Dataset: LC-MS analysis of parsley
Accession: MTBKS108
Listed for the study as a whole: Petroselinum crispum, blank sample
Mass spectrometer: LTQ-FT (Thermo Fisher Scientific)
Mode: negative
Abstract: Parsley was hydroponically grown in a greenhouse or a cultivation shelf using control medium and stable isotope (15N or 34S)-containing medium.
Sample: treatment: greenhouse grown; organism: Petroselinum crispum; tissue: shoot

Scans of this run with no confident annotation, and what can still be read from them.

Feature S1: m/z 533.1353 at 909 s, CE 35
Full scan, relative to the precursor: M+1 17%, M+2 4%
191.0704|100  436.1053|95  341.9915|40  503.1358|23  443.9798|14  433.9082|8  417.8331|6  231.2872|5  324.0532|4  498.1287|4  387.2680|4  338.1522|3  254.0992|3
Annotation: Tentative composition C18H29O18-. A better scan would help confirm this.

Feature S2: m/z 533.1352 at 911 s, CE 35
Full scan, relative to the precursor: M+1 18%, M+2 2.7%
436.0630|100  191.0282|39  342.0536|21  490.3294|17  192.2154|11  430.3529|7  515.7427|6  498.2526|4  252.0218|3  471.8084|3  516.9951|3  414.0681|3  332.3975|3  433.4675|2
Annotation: Tentative composition C18H29O18-. A better scan would help confirm this. Much of the strong signal is not assigned to this ion.

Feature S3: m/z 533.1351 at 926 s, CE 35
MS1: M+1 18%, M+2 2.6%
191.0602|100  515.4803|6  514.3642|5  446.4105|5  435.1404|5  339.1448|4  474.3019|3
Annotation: Tentative formulas, best first: C23H25N4O9S- (score 0.12, explains 56%). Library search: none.

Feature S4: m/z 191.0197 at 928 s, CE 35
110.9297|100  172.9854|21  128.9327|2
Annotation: Reads as inorganic or metal-containing ion. A better scan would help confirm this. Confidence 0.78. The spectrum may be mixed.

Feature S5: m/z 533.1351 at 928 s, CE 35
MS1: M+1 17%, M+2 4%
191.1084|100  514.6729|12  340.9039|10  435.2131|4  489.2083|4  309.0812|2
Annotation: Tentative formulas, best first: C22H31O11P2- (score 0.59, explains 49%); C31H21N2O7- (score 0.18, explains 42%); C22H29O13S- (score 0.18, explains 49%). The first would be C22H32O11P2 as [M-H]-. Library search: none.

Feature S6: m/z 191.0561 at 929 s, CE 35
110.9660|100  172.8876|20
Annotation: Tentative composition C7H11O6-. Much of the strong signal is not assigned to this ion. The spectrum may be mixed.

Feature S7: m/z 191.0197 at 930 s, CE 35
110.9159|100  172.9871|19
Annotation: Tentative composition C6H7O7-. Much of the strong signal is not assigned to this ion. The spectrum may be mixed.

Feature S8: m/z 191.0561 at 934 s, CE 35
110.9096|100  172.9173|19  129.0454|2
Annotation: Tentative composition C7H11O6-. Much of the strong signal is not assigned to this ion. The spectrum may be mixed.

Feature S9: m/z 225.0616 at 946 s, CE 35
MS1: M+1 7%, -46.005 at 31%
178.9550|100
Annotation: Tentative composition C7H13O8-. Another ion of the same compound would help confirm this. Much of the strong signal is not assigned to this ion.

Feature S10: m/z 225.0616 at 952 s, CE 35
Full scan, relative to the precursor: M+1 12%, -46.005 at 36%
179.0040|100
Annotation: Tentative composition C7H13O8-. Another ion of the same compound would help confirm this. Much of the strong signal is not assigned to this ion.

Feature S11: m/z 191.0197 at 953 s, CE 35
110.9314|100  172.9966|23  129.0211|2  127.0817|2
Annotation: Tentative composition C6H7O7-. Much of the strong signal is not assigned to this ion. The spectrum may be mixed.

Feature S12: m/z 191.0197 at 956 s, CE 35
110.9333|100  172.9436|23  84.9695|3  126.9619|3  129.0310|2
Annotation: Tentative composition C6H7O7-. A better scan would help confirm this. Much of the strong signal is not assigned to this ion. The spectrum may be mixed.

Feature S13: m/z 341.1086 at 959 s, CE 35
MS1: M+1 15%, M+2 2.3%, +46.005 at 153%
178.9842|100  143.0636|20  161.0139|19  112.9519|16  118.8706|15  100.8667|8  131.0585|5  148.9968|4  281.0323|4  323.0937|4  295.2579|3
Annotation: Tentative composition C12H21O11-. Confidence 0.58.
Peaks:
- 178.9842 C4H3O8-

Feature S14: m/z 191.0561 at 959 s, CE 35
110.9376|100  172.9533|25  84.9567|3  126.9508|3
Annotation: Tentative composition C7H11O6-. Much of the strong signal is not assigned to this ion. The spectrum may be mixed.

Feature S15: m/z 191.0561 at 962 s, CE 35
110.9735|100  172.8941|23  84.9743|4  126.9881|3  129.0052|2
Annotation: Tentative composition C7H11O6-. Much of the strong signal is not assigned to this ion. The spectrum may be mixed.

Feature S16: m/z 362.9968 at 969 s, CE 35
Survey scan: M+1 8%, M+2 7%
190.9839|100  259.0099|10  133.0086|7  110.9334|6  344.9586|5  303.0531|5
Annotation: Reads as inorganic or metal-containing ion. Confidence 0.65.

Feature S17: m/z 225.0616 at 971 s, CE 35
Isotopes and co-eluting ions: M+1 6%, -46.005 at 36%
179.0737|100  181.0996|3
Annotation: Tentative composition C7H13O8-. A better scan would help confirm this. Much of the strong signal is not assigned to this ion.

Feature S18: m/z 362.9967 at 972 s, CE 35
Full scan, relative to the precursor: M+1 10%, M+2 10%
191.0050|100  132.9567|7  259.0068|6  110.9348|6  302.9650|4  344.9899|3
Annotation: Reads as inorganic or metal-containing ion. A better scan would help confirm this. Confidence 0.78.

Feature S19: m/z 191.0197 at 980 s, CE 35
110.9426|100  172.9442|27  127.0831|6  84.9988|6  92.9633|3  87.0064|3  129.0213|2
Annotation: Ion formula C6H7O7-; adduct and structure open. A better scan would help confirm this. Much of the strong signal is not assigned to this ion. The spectrum may be mixed.

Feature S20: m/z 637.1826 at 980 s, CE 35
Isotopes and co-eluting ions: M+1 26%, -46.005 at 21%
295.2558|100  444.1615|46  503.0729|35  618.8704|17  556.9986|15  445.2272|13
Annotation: Tentative formulas, best first: C26H39O14P2- (score 0.49, explains 77%). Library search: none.

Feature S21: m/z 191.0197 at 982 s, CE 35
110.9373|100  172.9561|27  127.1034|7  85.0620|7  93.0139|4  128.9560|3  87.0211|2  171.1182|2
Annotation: Tentative composition C6H7O7-. Much of the strong signal is not assigned to this ion. The spectrum may be mixed.

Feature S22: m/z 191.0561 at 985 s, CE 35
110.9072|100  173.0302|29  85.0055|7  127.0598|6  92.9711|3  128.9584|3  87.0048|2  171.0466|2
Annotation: Tentative composition C7H11O6-. Much of the strong signal is not assigned to this ion. The spectrum may be mixed.
